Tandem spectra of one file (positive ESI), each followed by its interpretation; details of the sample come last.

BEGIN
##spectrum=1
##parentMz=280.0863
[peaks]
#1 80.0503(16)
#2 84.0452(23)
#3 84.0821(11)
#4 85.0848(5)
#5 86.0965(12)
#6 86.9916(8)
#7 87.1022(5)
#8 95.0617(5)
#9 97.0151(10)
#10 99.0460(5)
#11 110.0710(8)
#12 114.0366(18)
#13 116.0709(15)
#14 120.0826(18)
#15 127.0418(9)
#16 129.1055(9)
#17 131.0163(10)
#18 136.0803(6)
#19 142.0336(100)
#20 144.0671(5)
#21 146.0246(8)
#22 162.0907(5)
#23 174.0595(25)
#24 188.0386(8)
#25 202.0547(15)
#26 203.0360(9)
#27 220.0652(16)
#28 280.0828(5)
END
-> Neutral losses: C2H4O2 to 220.0652. Small ions: 116.0709 C5H10NO2+, 110.0710 C5H8N3+, 86.0965 C5H12N+, 84.0452 C4H6NO+, 80.0503 C5H6N+. Retention time: 2.4 min.

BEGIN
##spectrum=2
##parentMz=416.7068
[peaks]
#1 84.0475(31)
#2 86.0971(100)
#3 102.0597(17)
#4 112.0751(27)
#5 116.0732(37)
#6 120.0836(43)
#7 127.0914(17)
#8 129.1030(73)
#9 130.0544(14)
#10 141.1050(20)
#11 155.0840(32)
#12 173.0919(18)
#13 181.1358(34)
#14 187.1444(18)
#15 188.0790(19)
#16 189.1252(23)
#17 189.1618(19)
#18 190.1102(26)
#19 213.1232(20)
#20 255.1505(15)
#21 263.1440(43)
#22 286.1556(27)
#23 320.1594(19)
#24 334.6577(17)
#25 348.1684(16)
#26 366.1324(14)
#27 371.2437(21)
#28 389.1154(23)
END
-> Small ions: 173.0919 C7H13N2O3+, 129.1030 C6H13N2O+, 86.0971 C5H12N+. Retention time: 2.6 min.

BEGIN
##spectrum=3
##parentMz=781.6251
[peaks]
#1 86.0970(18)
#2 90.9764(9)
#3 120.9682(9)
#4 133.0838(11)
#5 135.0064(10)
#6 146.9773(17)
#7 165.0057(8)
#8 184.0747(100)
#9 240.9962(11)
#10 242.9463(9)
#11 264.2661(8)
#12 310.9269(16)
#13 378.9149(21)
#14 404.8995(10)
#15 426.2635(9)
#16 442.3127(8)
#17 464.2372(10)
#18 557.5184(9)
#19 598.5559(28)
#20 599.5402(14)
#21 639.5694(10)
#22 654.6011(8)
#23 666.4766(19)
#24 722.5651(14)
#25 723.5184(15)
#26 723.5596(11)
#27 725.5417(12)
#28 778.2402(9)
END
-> Ion formula probably C43H87N2NaO6P+. This scan alone may not settle the call. Retention time: 6.6 min.
Assigned peaks: m/z 86.0970 C5H12N+ | m/z 120.9682 C2H2O4P+ | m/z 184.0747 C12H10NO+ | m/z 264.2661 C16H35NNa+

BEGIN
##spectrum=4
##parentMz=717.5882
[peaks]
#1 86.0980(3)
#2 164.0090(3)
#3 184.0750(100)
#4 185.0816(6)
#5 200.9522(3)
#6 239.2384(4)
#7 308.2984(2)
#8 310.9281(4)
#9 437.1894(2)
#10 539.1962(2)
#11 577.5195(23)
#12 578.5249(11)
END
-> Tentatively the lipid SM 35:1;O2 (C40H81N2O6P, [M+H]+). Retention time: 6.6 min.
Assigned peaks: m/z 184.0750 C12H10NO+

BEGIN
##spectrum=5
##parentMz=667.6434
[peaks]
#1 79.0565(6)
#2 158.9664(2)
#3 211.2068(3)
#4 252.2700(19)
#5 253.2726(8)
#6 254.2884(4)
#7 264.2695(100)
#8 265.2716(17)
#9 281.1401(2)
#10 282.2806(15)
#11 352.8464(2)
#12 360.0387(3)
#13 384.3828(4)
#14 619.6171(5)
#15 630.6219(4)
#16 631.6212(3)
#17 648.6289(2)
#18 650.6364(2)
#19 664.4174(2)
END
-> Likely the lipid Cer 42:1;O3 (C42H83NO4, [M+H]+). The selected precursor is its M+1 isotope peak. Retention time: 6.7 min.

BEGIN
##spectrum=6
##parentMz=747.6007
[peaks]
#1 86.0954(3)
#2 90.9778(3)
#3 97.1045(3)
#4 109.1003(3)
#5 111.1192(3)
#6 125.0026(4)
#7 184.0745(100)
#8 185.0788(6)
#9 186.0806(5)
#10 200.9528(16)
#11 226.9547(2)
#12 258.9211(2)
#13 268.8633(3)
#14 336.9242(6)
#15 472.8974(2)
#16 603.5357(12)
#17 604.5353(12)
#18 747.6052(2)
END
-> Ion formula probably C41H84N2O7P+. This scan alone may not settle the call. Retention time: 6.8 min.

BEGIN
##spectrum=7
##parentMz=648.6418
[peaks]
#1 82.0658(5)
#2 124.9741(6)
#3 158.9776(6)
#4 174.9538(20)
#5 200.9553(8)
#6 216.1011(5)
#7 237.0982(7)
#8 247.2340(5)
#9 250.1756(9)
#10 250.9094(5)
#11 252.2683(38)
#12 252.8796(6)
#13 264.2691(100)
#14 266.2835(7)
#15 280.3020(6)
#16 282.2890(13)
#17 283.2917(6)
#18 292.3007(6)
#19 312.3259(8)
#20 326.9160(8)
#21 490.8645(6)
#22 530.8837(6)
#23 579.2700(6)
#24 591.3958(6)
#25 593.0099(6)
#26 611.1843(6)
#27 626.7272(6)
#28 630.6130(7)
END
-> Ranked ion formulas (unconfirmed): C46H82N+ (score 0.17, explains 32%). Small ions: 82.0658 C5H8N+. Retention time: 6.8 min.

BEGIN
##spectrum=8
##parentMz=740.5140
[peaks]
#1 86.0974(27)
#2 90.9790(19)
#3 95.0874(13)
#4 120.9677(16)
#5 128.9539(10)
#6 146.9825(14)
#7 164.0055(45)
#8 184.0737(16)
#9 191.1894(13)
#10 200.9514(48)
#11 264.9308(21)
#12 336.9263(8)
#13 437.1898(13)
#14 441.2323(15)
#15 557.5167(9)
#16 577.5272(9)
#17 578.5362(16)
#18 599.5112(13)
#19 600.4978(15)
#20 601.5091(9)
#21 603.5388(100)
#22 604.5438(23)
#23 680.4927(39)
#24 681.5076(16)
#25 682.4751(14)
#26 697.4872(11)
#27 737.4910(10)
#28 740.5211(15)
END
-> Neutral losses: C2H4O2 to 680.4927. Retention time: 6.8 min.

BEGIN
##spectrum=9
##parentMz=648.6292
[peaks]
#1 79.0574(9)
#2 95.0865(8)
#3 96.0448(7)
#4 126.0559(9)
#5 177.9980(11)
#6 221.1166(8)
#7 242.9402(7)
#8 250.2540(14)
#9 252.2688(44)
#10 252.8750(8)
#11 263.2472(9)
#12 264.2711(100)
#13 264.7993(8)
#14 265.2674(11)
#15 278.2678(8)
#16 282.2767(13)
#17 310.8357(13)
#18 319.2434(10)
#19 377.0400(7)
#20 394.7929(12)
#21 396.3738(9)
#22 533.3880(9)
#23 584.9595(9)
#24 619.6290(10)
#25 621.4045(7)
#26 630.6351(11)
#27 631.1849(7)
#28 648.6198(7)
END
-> Ion formula C42H82NO3+; adduct and structure open. Retention time: 6.8 min.

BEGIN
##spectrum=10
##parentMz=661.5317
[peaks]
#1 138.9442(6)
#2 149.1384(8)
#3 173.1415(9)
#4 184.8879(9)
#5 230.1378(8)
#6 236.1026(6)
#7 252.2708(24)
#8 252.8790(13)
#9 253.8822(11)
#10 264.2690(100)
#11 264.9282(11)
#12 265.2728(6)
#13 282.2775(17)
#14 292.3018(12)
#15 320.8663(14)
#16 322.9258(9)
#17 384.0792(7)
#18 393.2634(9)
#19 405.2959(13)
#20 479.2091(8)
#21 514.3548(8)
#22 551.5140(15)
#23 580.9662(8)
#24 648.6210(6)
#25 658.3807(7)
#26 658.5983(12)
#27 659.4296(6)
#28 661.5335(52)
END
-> Tentatively the lipid HexCer 30:1;O2 (C36H69NO8, [M+NH4]+). This scan alone may not settle the call. Retention time: 6.9 min.
Assigned peaks: m/z 230.1378 C11H20NO4+ | m/z 264.2690 C18H34N+ | m/z 282.2775 C18H36NO+ | m/z 405.2959 C20H41N2O6+ | m/z 551.5140 C34H67N2O3+ | m/z 661.5335 C36H73N2O8+ precursor

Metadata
Instrument: maXis
Preparation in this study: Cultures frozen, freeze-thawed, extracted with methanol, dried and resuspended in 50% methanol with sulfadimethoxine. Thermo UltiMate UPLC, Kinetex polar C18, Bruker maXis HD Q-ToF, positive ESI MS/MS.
This injection: run type: medium control; extract: methanol; strain: Clostridiales sp. F0540; method: polar C18 reverse phase, positive ESI, maXis Q-ToF; time: 72 h anaerobic incubation; medium: fecal culture medium with bile salts
Title: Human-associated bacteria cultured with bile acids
